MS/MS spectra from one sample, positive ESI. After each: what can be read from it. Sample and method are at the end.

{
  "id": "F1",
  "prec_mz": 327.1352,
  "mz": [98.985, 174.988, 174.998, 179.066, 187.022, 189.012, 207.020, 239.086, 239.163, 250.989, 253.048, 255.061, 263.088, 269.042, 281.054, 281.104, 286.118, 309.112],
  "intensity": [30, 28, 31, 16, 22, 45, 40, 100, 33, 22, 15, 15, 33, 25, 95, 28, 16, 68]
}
Ion formula probably C18H19N2O4+. The call may need more than this one scan. Some main peaks are unassigned, so the spectrum may be mixed. It comes off at 9.5 min.

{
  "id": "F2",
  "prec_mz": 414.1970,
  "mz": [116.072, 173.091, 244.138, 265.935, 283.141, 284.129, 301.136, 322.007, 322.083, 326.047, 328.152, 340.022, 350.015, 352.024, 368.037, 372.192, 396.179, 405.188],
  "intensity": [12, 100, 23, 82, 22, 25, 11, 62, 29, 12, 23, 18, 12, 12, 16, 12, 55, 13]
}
Small ions: 116.072 C5H10NO2+. It comes off at 9.6 min.

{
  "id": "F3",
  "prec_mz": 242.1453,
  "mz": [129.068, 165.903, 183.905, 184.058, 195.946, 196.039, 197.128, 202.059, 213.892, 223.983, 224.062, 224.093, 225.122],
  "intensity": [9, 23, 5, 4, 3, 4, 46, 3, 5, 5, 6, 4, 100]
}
Formula candidates: C9H21N3NaO3+ 0.11. It comes off at 9.8 min.

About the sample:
Organism or sample type: Aspergillus sydowii
Mass spectrometer: TripleTOF 5600
Sample: strain: EXF-12860; method: TripleTOF 5600+ positive, Phenyl-Hexyl nanoLC; time: 4 days; material: culture supernatant; treatment: 1 M NaCl (optimal)
Dataset: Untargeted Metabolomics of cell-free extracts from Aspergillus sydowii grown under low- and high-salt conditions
